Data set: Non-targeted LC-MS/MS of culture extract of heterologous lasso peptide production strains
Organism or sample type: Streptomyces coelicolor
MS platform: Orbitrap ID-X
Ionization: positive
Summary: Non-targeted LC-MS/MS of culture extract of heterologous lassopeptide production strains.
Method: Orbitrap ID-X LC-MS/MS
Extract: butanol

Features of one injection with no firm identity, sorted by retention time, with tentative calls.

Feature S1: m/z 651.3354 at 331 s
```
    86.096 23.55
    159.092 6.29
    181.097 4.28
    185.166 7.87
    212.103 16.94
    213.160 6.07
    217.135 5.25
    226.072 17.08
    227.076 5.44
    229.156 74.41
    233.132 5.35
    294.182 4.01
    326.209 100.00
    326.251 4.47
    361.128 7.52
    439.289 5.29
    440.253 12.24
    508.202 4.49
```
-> Ion C30H47N6O10+, likely [M+H]+ of C30H46N6O10; structure open. This scan alone may not settle the call.
Peak assignments: 86.096: C5H12N+; 159.092: C10H11N2+; 181.097: C9H13N2O2+; 185.166: C10H21N2O+; 212.103: C9H14N3O3+; 213.160: C11H21N2O2+; 217.135: C13H17N2O+; 229.156: C11H21N2O3+; 233.132: C18H17+; 294.182: C15H24N3O3+; 361.128: C19H21O7+

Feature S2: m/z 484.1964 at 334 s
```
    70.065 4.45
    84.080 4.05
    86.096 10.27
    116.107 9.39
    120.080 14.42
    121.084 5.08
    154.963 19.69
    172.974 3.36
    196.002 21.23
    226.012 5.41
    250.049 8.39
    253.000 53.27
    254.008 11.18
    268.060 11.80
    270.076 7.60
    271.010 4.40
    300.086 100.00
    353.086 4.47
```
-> Low-mass fragments fit 120.080 C8H10N+, 86.096 C5H12N+. No confident formula. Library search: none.

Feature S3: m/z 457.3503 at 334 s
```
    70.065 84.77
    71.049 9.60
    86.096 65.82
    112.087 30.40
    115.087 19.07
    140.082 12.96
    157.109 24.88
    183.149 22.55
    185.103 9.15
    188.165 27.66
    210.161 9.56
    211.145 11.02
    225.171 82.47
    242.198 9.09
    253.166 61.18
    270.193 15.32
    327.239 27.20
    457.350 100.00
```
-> Tentative composition C22H45N6O4+.
Peak assignments: 70.065: C4H8N+; 71.049: C4H7O+; 86.096: C5H12N+; 112.087: C5H10N3+; 115.087: C5H11N2O+; 140.082: C6H10N3O+; 157.109: C6H13N4O+; 183.149: C10H19N2O+; 185.103: C7H13N4O2+; 188.165: C10H22NO2+; 210.161: C11H20N3O+; 211.145: C11H19N2O2+; 225.171: C11H21N4O+; 242.198: C11H24N5O+; 253.166: C12H21N4O2+; 270.193: C12H24N5O2+; 327.239: C16H31N4O3+; 457.350: C22H45N6O4+ precursor

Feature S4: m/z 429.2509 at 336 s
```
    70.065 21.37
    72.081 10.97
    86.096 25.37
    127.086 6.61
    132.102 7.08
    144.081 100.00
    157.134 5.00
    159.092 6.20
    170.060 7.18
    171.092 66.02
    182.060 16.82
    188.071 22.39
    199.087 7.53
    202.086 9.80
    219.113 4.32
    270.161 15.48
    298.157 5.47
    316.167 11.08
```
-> Low-mass fragments fit 171.092 C11H11N2+, 159.092 C10H11N2+, 144.081 C10H10N+, 132.102 C6H14NO2+, 86.096 C5H12N+, 72.081 C4H10N+, 70.065 C4H8N+. Possible markers: 86.096 (leucine or isoleucine immonium), 70.065 (proline immonium). Candidate ion formulas, none certain: C23H33N4O4+ 0.22. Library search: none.

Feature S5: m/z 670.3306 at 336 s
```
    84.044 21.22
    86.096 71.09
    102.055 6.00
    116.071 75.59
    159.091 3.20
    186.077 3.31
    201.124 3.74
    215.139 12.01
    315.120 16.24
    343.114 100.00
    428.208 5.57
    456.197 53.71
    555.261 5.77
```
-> Low-mass fragments fit 116.071 C5H10NO2+, 102.055 C4H8NO2+, 86.096 C5H12N+, 84.044 C4H6NO+. Possible markers: 86.096 (leucine or isoleucine immonium), 84.044 (glutamate or glutamine fragment). No confident formula. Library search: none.

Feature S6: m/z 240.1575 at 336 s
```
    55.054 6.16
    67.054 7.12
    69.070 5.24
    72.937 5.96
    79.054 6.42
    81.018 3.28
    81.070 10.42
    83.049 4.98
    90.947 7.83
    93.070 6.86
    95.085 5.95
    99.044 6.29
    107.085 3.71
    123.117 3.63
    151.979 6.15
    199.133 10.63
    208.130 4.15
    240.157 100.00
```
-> Mass differences fit CH4O to 208.130. Low-mass fragments fit 123.117 C9H15+, 107.085 C8H11+, 99.044 C5H7O2+, 95.085 C7H11+, 93.070 C7H9+, 81.070 C6H9+, 79.054 C6H7+, 69.070 C5H9+, 67.054 C5H7+, 55.054 C4H7+. No confident formula. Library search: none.

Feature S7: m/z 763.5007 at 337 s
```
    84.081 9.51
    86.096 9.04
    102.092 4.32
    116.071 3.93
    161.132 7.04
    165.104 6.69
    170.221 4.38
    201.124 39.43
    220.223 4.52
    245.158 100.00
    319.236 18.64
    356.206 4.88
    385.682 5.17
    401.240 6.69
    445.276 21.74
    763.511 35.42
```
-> Low-mass fragments fit 161.132 C12H17+, 86.096 C5H12N+, 84.081 C5H10N+. No confident formula. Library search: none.

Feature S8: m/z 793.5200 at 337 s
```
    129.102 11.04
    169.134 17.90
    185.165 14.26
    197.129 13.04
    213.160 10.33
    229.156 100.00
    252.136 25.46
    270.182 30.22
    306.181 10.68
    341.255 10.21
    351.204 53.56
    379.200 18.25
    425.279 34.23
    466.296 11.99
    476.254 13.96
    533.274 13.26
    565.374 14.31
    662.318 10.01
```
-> Low-mass fragments fit 169.134 C9H17N2O+, 129.102 C6H13N2O+. No confident formula. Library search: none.
